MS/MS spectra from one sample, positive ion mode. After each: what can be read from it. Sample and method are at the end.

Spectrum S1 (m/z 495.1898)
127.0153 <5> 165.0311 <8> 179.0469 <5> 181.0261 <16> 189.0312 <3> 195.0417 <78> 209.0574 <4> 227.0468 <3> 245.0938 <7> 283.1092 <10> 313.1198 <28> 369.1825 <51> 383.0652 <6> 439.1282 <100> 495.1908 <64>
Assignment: Precursor loses C4H8 to 439.1282. Tentative formulas, best first: C21H37O9P2+ (100% of fragment height). If right, neutral C21H36O9P2, [M+H]+. Under C21H37O9P2+: assigned ions: 439.1282 C17H29O9P2+, 383.0652 C13H21O9P2+, 369.1825 C19H30O5P+, 313.1198 C15H22O5P+, 283.1092 C14H20O4P+, 245.0938 C11H18O4P+, 209.0574 C7H14O5P+, 195.0417 C6H12O5P+, 181.0261 C5H10O5P+, 179.0469 C6H12O4P+, 165.0311 C5H10O4P+, 127.0153 C2H8O4P+. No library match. RT = 4.0 min

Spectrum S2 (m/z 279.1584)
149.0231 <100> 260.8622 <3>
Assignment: Likely formula C16H22O4 ([M+H]+, ion C16H23O4+). Confidence 0.85. RT = 4.2 min.
Fragment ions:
- 149.0231 C8H5O3+ (loss of C8H18O)
Possible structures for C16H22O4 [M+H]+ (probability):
- Dibutyl phthalate, CCCCOC(=O)c1ccccc1C(=O)OCCCC: 30%
- Diisobutyl phthalate, CC(C)COC(=O)c1ccccc1C(=O)OCC(C)C: 7%
- Octyl hydrogen phthalate, CCCCCCCCOC(=O)c1ccccc1C(=O)O: 6%
- something else: 57%

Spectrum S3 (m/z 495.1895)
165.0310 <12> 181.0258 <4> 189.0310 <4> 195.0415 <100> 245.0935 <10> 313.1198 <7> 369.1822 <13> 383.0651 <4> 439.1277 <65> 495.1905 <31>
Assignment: Precursor loses C4H8 to 439.1277. Tentative formulas, best first: C21H37O9P2+ (100% of fragment height). If right, neutral C21H36O9P2, [M+H]+. Under C21H37O9P2+: assigned ions: 439.1277 C17H29O9P2+, 383.0651 C13H21O9P2+, 369.1822 C19H30O5P+, 313.1198 C15H22O5P+, 245.0935 C11H18O4P+, 195.0415 C6H12O5P+, 189.0310 C7H10O4P+, 165.0310 C5H10O4P+. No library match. RT = 4.7 min

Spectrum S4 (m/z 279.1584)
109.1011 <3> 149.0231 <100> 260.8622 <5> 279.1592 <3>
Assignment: Tentatively Dibutyl phthalate, CCCCOC(=O)c1ccccc1C(=O)OCCCC or a related isomer (C16H22O4, [M+H]+). Confidence 0.52. RT = 3.9 min.
Fragment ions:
- 279.1592 precursor
- 149.0231 C8H5O3+ (loss of C8H18O)
Possible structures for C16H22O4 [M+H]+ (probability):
- Dibutyl phthalate, CCCCOC(=O)c1ccccc1C(=O)OCCCC: 52%
- Diisobutyl phthalate, CC(C)COC(=O)c1ccccc1C(=O)OCC(C)C: 7%
- MEHP, CCCCC(CC)COC(=O)c1ccccc1C(=O)O: 5%
- something else: 36%

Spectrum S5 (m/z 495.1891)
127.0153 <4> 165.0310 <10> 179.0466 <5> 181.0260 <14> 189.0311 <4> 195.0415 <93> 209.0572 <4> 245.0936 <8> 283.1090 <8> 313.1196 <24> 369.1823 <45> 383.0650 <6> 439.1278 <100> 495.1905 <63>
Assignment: Precursor loses C4H8 to 439.1278. Tentative formulas, best first: C21H37O9P2+ (100% of fragment height). If right, neutral C21H36O9P2, [M+H]+. Under C21H37O9P2+: main product ions: 439.1278 C17H29O9P2+, 383.0650 C13H21O9P2+, 369.1823 C19H30O5P+, 313.1196 C15H22O5P+, 283.1090 C14H20O4P+, 245.0936 C11H18O4P+, 195.0415 C6H12O5P+, 181.0260 C5H10O5P+, 179.0466 C6H12O4P+, 165.0310 C5H10O4P+, 127.0153 C2H8O4P+. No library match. RT = 4.5 min

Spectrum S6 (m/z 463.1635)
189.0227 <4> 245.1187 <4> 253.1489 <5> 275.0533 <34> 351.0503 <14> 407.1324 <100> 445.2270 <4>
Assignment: Best ion formula, uncertain: C29H23N2O4+. Some main peaks are unassigned, so the spectrum may be mixed. RT = 4.8 min

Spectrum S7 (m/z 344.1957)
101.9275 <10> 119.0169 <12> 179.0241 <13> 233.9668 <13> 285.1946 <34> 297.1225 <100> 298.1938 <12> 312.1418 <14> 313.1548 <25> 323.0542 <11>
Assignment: Precursor loses CH5N to 313.1548. Tentative formulas, best first: C19H26N3O3+ (32% of fragment height). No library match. RT = 3.9 min

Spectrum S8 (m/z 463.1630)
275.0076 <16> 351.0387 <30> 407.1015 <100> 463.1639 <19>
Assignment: Precursor loses C4H8 to 407.1015. Tentative formulas, best first: C20H33O8P2+ (100% of fragment height). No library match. RT = 4.5 min

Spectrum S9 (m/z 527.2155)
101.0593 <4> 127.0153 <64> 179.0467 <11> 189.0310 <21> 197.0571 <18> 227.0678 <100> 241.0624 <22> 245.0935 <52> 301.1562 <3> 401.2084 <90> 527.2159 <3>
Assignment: Likely formula C22H40O10P2 ([M+H]+, ion C22H41O10P2+). Confidence 0.81. RT = 4.2 min.
Fragment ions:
- 527.2159 precursor
- 401.2084 C20H34O6P+ (loss of C2H7O4P)
- 245.0935 C11H18O4P+
- 241.0624 C11H14O4P+
- 227.0678 C7H16O6P+
- 197.0571 C6H14O5P+
- 189.0310 C7H10O4P+
- 179.0467 C6H12O4P+
- 127.0153 C2H8O4P+
- 101.0593 C5H9O2+
Possible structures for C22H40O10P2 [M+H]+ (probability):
- COP(=O)(OC)OCC(CO)(CO)COP(=O)(OC)Oc1ccc(C(C)(C)C)cc1C(C)(C)C (in silico): 14%
- something else: 86%

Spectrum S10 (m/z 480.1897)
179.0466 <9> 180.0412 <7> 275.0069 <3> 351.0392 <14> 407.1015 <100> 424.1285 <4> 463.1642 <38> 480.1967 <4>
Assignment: Precursor loses NH3 to 463.1642. No confident formula. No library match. RT = 4.4 min

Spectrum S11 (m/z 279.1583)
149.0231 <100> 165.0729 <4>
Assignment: Tentatively Dibutyl phthalate, CCCCOC(=O)c1ccccc1C(=O)OCCCC or a related isomer (C16H22O4, [M+H]+). Class: Benzene and substituted derivatives. Confidence 0.51. RT = 4.5 min.
Fragment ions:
- 149.0231 C8H5O3+ (loss of C8H18O)
Possible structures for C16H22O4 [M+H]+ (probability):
- Dibutyl phthalate, CCCCOC(=O)c1ccccc1C(=O)OCCCC: 51%
- Diisobutyl phthalate, CC(C)COC(=O)c1ccccc1C(=O)OCC(C)C: 7%
- MEHP, CCCCC(CC)COC(=O)c1ccccc1C(=O)O: 5%
- something else: 37%

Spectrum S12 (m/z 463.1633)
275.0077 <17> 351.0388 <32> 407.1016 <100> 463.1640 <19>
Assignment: Precursor loses C4H8 to 407.1016. Tentative formulas, best first: C20H33O8P2+ (100% of fragment height). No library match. RT = 4.3 min

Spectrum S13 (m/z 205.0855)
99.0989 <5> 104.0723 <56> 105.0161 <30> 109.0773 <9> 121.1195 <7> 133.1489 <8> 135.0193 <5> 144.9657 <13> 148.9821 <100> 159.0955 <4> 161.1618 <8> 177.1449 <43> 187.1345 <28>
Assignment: Best ion formula, uncertain: C12H13O3+. A better scan would help confirm this. Some main peaks are unassigned, so the spectrum may be mixed. RT = 3.8 min

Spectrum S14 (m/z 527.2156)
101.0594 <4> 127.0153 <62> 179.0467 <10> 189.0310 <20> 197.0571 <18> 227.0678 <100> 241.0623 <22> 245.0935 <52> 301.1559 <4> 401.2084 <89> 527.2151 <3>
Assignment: Likely formula C22H40O10P2 ([M+H]+, ion C22H41O10P2+). Confidence 0.81. RT = 4.0 min.
Fragment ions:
- 527.2151 precursor
- 401.2084 C20H34O6P+ (loss of C2H7O4P)
- 245.0935 C11H18O4P+
- 241.0623 C11H14O4P+
- 227.0678 C7H16O6P+
- 197.0571 C6H14O5P+
- 189.0310 C7H10O4P+
- 179.0467 C6H12O4P+
- 127.0153 C2H8O4P+
- 101.0594 C5H9O2+
Possible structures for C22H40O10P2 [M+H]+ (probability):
- COP(=O)(OC)OCC(CO)(CO)COP(=O)(OC)Oc1ccc(C(C)(C)C)cc1C(C)(C)C (in silico): 14%
- something else: 86%

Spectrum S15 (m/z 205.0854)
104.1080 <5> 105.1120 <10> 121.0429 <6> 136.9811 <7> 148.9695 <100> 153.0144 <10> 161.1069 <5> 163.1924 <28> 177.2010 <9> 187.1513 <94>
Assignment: Best ion formula, uncertain: C12H13O3+. A better scan would help confirm this. Some main peaks are unassigned, so the spectrum may be mixed. RT = 4.0 min

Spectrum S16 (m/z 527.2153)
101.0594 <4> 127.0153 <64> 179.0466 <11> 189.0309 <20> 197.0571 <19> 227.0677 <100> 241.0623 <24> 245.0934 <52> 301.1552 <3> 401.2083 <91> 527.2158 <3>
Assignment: Likely formula C22H40O10P2 ([M+H]+, ion C22H41O10P2+). Confidence 0.81. RT = 4.5 min.
Fragment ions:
- 527.2158 precursor
- 401.2083 C20H34O6P+ (loss of C2H7O4P)
- 245.0934 C11H18O4P+
- 241.0623 C11H14O4P+
- 227.0677 C7H16O6P+
- 197.0571 C6H14O5P+
- 189.0309 C7H10O4P+
- 179.0466 C6H12O4P+
- 127.0153 C2H8O4P+
- 101.0594 C5H9O2+
Possible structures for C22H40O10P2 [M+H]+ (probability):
- COP(=O)(OC)OCC(CO)(CO)COP(=O)(OC)Oc1ccc(C(C)(C)C)cc1C(C)(C)C (in silico): 14%
- something else: 86%

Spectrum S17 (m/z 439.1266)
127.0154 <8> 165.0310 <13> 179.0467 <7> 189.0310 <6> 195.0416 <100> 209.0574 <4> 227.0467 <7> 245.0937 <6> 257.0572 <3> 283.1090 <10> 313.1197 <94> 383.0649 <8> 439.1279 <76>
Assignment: Tentative formulas, best first: C17H29O9P2+ (100% of fragment height); C22H25NaO6P+ (100% of fragment height). If right, neutral C17H28O9P2, [M+H]+. Under C17H29O9P2+: assigned ions: 383.0649 C13H21O9P2+, 313.1197 C15H22O5P+, 283.1090 C14H20O4P+, 245.0937 C11H18O4P+, 227.0467 C10H12O4P+, 209.0574 C7H14O5P+, 195.0416 C6H12O5P+, 189.0310 C7H10O4P+, 179.0467 C6H12O4P+, 165.0310 C5H10O4P+, 127.0154 C2H8O4P+. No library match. RT = 4.5 min

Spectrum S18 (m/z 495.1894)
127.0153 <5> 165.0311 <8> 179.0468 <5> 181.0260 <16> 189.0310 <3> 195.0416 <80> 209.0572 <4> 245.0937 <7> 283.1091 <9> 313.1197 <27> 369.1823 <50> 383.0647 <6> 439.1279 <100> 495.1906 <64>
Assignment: Precursor loses C4H8 to 439.1279. Tentative formulas, best first: C21H37O9P2+ (100% of fragment height). If right, neutral C21H36O9P2, [M+H]+. Under C21H37O9P2+: main product ions: 439.1279 C17H29O9P2+, 383.0647 C13H21O9P2+, 369.1823 C19H30O5P+, 313.1197 C15H22O5P+, 283.1091 C14H20O4P+, 245.0937 C11H18O4P+, 209.0572 C7H14O5P+, 195.0416 C6H12O5P+, 181.0260 C5H10O5P+, 179.0468 C6H12O4P+, 165.0311 C5H10O4P+, 127.0153 C2H8O4P+. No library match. RT = 4.2 min

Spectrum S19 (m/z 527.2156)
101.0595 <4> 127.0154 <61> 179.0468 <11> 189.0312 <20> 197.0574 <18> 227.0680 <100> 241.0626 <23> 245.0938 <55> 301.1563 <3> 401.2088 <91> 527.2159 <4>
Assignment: Likely formula C22H40O10P2 ([M+H]+, ion C22H41O10P2+). Confidence 0.81. RT = 3.9 min.
Fragment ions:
- 527.2159 precursor
- 401.2088 C20H34O6P+ (loss of C2H7O4P)
- 245.0938 C11H18O4P+
- 241.0626 C11H14O4P+
- 227.0680 C7H16O6P+
- 197.0574 C6H14O5P+
- 189.0312 C7H10O4P+
- 179.0468 C6H12O4P+
- 127.0154 C2H8O4P+
- 101.0595 C5H9O2+
Possible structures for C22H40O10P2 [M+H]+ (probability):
- COP(=O)(OC)OCC(CO)(CO)COP(=O)(OC)Oc1ccc(C(C)(C)C)cc1C(C)(C)C (in silico): 14%
- something else: 86%

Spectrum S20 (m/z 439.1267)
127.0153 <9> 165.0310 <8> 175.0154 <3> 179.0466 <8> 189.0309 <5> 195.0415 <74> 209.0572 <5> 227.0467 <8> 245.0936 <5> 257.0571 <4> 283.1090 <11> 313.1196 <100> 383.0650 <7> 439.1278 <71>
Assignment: Tentative formulas, best first: C17H29O9P2+ (100% of fragment height); C22H25NaO6P+ (100% of fragment height). If right, neutral C17H28O9P2, [M+H]+. Under C17H29O9P2+: fragment formulas: 383.0650 C13H21O9P2+, 313.1196 C15H22O5P+, 283.1090 C14H20O4P+, 245.0936 C11H18O4P+, 227.0467 C10H12O4P+, 209.0572 C7H14O5P+, 195.0415 C6H12O5P+, 189.0309 C7H10O4P+, 179.0466 C6H12O4P+, 165.0310 C5H10O4P+, 127.0153 C2H8O4P+. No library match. RT = 4.3 min

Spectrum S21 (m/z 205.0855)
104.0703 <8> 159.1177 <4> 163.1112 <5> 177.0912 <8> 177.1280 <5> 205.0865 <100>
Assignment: Ion formula C12H13O3+; adduct and structure open. A better scan would help confirm this. RT = 3.7 min

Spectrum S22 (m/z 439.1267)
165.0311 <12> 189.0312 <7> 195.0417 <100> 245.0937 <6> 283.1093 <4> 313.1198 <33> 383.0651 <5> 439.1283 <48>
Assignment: Tentative formulas, best first: C17H29O9P2+ (100% of fragment height); C22H25NaO6P+ (100% of fragment height). If right, neutral C17H28O9P2, [M+H]+. Under C17H29O9P2+: peaks explained: 383.0651 C13H21O9P2+, 313.1198 C15H22O5P+, 245.0937 C11H18O4P+, 195.0417 C6H12O5P+, 189.0312 C7H10O4P+, 165.0311 C5H10O4P+. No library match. RT = 4.6 min

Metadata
Organism or sample type: Homo sapiens
Acquired on: LTQ Velos ETD
Clinical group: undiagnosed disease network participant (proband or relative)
Material: blood plasma
Method: LC-MS/MS lipidomics positive mode
Title: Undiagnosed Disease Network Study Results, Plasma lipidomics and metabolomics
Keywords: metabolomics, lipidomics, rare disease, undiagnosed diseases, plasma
